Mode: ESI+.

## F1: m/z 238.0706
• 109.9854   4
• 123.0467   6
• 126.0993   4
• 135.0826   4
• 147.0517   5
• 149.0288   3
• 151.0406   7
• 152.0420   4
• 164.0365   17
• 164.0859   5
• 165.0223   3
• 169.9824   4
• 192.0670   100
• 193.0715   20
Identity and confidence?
C11H12NO5+; most likely C11H11NO5 as [M+H]+. No structure assigned. A better scan would help confirm this. Retention 2.3 min.
Fragment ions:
m/z 192.0670 C10H10NO3+ (loss of CH2O2)
m/z 151.0406 C8H7O3+ (loss of C3H5NO2)

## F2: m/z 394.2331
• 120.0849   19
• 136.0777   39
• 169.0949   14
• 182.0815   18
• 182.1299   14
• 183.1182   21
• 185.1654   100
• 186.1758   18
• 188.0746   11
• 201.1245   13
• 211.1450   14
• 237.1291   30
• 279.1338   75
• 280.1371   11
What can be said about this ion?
Tentative composition C20H32N3O5+. Retention 2.6 min.
Fragment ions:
m/z 279.1338 C14H19N2O4+ (loss of C6H13NO)
m/z 237.1291 C17H17O+ (loss of C3H15N3O4)
m/z 211.1450 C11H19N2O2+ (loss of C9H13NO3)
m/z 201.1245 C9H17N2O3+ (loss of C11H15NO2)
m/z 185.1654 C10H21N2O+
m/z 183.1182 C14H15+
m/z 182.1299 C9H16N3O+
m/z 182.0815 C9H12NO3+
m/z 136.0777 C8H10NO+
Ranked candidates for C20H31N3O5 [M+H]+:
Ile-Val-Tyr, CCC(C)C(N)C(=O)NC(C(=O)NC(Cc1ccc(O)cc1)C(=O)O)C(C)C 0.18
Val-Ile-Tyr, CCC(C)C(NC(=O)C(N)C(C)C)C(=O)NC(Cc1ccc(O)cc1)C(=O)O 0.08
Leu-Val-Tyr, CC(C)CC(N)C(=O)NC(C(=O)NC(Cc1ccc(O)cc1)C(=O)O)C(C)C 0.06
other 0.68

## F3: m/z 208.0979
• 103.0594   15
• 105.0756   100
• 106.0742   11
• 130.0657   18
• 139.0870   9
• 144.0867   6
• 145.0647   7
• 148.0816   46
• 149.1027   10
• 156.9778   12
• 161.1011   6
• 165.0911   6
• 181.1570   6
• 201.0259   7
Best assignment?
The ion is C11H14NO3+. A better scan would help confirm this. Much of the strong signal is not assigned to this ion. Retention 3.1 min.

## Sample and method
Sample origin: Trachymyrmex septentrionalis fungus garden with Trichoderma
Mass spectrometer: impact
Sample: material: fungus garden; treatment: Trichoderma sp. JKS1879; extract: dichloromethane-methanol 2:1
Title: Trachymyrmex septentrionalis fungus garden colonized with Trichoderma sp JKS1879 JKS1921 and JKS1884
